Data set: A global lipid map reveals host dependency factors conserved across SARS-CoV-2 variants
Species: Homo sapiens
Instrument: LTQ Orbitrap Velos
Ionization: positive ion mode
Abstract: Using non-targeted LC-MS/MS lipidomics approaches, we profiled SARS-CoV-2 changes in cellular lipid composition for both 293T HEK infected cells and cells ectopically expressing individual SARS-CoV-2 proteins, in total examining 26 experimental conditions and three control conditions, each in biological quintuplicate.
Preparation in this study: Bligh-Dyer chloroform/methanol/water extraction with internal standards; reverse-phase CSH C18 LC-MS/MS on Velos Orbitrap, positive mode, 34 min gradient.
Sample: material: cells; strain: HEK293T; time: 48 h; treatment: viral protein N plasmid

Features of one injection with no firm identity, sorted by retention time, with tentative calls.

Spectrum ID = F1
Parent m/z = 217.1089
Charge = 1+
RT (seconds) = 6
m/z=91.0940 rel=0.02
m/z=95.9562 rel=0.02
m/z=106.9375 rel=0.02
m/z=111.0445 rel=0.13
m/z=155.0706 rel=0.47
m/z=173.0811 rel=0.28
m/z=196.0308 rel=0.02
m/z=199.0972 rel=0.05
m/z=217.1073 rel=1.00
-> Small ions: 173.0811 C8H13O4+, 155.0706 C8H11O3+, 111.0445 C6H7O2+.

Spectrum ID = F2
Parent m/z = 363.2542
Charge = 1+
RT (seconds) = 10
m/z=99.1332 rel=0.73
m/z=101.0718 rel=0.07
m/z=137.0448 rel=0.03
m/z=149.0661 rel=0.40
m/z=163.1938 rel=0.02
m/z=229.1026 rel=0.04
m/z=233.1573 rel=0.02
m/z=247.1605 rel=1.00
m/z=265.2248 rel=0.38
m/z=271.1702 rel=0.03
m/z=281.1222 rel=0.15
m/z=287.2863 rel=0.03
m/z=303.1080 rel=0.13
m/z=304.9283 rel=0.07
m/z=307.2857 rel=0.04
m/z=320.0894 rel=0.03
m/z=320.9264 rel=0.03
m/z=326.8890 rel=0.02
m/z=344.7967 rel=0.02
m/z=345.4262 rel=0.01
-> Tentative composition C22H35O4+. This scan alone may not settle the call. Much of the strong signal is not assigned to this ion.

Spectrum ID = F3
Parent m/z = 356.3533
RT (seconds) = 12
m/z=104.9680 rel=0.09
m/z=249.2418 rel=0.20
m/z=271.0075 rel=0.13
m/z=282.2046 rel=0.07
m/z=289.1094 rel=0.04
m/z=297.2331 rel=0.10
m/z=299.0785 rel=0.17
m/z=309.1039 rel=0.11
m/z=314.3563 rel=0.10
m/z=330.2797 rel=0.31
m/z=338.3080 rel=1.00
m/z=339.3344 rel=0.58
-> Composition C22H46NO2+; not identified further. This scan alone may not settle the call. Much of the strong signal is not assigned to this ion.

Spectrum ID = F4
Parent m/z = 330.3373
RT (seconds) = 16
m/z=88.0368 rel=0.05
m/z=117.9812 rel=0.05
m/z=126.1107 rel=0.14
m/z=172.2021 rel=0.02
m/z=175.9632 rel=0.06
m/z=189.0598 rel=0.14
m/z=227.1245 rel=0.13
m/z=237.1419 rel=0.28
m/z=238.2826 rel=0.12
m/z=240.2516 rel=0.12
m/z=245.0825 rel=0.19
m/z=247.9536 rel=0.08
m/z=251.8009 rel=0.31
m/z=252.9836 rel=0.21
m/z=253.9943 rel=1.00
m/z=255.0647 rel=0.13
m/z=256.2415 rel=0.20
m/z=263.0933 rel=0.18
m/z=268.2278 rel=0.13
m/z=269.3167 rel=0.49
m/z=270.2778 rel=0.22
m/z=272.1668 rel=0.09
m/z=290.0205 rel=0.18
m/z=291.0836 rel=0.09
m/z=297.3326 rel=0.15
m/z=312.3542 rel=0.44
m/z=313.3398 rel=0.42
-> Tentative composition C20H44NO2+. Much of the strong signal is not assigned to this ion.

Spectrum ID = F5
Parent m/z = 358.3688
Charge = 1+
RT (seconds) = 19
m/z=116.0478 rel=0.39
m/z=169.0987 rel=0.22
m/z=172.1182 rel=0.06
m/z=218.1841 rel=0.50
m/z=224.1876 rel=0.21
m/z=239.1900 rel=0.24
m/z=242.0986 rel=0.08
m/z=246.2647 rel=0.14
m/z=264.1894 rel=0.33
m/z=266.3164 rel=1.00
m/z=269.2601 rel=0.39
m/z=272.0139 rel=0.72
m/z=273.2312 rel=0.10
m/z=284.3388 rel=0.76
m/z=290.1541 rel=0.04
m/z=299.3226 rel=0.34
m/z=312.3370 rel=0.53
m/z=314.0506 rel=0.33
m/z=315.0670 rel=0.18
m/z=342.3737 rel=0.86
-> Tentative composition C22H48NO2+. This scan alone may not settle the call. Much of the strong signal is not assigned to this ion.

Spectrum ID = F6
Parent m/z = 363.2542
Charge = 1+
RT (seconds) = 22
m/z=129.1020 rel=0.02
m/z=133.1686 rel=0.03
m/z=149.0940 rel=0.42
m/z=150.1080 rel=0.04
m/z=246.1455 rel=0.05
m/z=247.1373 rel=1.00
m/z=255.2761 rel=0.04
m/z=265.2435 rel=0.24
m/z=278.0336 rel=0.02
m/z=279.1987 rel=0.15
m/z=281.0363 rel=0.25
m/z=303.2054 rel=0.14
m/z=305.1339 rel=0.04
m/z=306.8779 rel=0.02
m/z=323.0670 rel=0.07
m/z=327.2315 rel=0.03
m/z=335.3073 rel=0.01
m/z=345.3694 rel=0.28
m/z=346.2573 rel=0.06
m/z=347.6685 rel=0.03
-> Tentative composition C22H35O4+. This scan alone may not settle the call. Much of the strong signal is not assigned to this ion.

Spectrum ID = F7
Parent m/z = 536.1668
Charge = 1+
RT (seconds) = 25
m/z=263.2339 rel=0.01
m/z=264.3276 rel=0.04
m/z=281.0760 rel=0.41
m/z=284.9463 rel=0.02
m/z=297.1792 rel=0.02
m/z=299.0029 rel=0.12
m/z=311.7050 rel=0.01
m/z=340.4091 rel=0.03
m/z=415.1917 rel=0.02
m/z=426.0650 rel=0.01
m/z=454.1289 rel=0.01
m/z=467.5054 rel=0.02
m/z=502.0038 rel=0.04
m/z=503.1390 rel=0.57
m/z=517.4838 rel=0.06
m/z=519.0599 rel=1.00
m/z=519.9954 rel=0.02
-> Reads as siloxane background ion. This scan alone may not settle the call. (p = 0.93)

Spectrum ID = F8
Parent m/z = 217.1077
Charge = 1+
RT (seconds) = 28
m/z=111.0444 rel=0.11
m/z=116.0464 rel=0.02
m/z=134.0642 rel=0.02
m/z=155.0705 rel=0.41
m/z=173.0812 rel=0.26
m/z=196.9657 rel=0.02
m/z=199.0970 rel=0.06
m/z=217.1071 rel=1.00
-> Losses from the precursor: H2O to 199.0970. Tentative formulas, best first: C10H17O5+ (score 0.87, explains 82%). Top candidate: [M+H]+ of C10H16O5. Assuming C10H17O5+: main product ions: 199.0970 C10H15O4+, 173.0812 C8H13O4+, 155.0705 C8H11O3+, 111.0444 C6H7O2+.

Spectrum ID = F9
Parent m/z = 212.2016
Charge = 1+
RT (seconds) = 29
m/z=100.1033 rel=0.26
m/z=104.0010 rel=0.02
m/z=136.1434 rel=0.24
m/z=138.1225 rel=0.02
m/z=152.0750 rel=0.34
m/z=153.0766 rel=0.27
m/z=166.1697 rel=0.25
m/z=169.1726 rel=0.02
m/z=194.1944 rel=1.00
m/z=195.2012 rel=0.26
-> Tentative composition C13H26NO+. This scan alone may not settle the call. Much of the strong signal is not assigned to this ion.

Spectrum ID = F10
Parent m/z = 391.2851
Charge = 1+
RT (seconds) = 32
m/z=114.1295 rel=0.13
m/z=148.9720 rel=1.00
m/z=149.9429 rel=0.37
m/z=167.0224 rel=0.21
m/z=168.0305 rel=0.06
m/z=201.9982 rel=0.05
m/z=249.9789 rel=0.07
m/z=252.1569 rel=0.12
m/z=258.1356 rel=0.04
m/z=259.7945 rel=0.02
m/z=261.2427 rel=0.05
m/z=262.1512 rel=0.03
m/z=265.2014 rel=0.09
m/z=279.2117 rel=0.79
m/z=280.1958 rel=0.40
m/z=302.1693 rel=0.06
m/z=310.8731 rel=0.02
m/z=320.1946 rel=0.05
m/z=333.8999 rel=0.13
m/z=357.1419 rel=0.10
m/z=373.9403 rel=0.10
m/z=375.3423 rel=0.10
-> Tentative composition C24H39O4+. This scan alone may not settle the call. Much of the strong signal is not assigned to this ion.

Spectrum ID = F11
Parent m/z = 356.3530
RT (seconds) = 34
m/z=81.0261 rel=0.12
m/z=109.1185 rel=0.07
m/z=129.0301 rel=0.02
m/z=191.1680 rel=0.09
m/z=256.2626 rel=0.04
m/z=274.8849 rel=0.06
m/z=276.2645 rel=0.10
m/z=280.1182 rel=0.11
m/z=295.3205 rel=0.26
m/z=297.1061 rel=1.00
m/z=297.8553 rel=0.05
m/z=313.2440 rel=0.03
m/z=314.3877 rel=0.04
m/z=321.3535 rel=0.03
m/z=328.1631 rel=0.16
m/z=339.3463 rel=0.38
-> Tentative composition C22H46NO2+. Much of the strong signal is not assigned to this ion.

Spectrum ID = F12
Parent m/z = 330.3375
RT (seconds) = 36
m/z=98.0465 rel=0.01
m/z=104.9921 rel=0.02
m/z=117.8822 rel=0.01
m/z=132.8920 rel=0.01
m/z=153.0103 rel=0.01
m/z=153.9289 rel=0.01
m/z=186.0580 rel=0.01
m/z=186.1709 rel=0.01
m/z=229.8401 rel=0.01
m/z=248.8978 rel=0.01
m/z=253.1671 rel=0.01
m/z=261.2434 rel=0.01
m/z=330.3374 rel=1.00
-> Composition C20H44NO2+; not identified further. This scan alone may not settle the call.

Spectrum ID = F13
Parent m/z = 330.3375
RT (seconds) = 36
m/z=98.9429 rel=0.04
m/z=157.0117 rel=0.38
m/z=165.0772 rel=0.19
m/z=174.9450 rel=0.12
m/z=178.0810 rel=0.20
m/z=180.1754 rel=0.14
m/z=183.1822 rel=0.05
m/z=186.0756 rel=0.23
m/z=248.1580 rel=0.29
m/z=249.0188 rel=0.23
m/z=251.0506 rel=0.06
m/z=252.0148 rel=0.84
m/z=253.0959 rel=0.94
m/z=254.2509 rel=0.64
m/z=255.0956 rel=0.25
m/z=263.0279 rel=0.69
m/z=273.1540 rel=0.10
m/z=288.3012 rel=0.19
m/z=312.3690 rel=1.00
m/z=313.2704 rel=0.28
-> Tentative composition C20H44NO2+. This scan alone may not settle the call. Much of the strong signal is not assigned to this ion.

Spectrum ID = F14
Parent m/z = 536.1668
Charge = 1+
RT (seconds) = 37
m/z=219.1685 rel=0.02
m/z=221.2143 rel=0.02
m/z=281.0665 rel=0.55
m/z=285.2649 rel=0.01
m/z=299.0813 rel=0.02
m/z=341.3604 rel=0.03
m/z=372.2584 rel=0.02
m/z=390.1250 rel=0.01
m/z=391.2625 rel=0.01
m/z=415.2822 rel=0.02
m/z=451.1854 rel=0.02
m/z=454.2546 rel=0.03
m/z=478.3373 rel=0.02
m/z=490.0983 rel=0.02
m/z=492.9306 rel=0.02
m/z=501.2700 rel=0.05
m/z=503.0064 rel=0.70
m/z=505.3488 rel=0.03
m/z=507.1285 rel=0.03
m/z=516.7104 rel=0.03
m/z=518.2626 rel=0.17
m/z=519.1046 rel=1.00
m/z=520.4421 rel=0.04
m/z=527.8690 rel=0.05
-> Reads as siloxane background ion. This scan alone may not settle the call. (p = 0.93)

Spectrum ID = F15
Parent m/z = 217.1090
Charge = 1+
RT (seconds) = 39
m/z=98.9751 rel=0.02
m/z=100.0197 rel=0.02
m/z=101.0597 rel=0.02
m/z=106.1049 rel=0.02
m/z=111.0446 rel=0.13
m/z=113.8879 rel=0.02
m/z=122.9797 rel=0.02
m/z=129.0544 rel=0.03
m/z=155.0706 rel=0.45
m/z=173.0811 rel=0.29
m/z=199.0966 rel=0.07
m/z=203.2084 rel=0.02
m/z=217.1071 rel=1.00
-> Small ions: 173.0811 C8H13O4+, 155.0706 C8H11O3+, 111.0446 C6H7O2+.

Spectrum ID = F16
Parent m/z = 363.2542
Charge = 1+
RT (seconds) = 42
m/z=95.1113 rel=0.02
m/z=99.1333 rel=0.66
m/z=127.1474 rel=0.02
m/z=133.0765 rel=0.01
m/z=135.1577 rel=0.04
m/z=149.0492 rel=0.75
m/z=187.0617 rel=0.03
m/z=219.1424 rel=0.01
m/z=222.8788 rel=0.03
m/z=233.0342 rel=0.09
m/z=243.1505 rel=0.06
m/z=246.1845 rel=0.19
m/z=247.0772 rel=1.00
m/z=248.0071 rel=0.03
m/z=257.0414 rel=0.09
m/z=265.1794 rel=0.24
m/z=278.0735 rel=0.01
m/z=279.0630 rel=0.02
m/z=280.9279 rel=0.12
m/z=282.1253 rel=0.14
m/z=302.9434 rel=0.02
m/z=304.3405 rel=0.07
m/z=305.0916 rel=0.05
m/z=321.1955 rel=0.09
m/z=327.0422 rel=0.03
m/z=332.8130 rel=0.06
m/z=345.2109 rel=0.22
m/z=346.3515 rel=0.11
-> Tentative composition C22H35O4+. This scan alone may not settle the call. Much of the strong signal is not assigned to this ion.

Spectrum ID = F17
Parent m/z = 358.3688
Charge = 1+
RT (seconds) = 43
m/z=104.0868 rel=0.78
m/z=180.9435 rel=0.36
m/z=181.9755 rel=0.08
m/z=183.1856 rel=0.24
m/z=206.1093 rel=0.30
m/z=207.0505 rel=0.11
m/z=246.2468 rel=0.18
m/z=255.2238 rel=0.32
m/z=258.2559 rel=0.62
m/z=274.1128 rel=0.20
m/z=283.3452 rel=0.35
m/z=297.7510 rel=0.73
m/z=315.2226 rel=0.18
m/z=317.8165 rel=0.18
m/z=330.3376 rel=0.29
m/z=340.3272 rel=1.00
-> Tentative composition C22H48NO2+. This scan alone may not settle the call. Much of the strong signal is not assigned to this ion.

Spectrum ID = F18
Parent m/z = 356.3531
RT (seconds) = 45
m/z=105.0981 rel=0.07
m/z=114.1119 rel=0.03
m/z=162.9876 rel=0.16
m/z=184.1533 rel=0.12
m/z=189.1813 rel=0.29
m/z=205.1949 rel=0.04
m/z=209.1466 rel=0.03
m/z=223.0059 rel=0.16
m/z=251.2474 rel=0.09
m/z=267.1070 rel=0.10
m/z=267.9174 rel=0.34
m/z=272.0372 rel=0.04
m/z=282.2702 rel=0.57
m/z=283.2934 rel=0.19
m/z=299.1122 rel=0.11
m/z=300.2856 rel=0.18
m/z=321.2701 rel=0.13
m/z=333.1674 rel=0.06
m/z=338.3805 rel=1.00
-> Tentative composition C22H46NO2+. This scan alone may not settle the call. Much of the strong signal is not assigned to this ion.

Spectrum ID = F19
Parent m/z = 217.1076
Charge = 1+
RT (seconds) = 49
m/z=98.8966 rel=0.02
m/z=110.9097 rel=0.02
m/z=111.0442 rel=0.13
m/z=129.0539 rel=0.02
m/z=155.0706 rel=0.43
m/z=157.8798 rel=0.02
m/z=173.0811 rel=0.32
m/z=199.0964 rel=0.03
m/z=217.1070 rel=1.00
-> Tentative formulas, best first: C10H17O5+ (score 0.86, explains 77%). Top candidate: [M+H]+ of C10H16O5. Assuming C10H17O5+: fragment formulas: 199.0964 C10H15O4+, 173.0811 C8H13O4+, 155.0706 C8H11O3+, 129.0539 C6H9O3+, 111.0442 C6H7O2+.
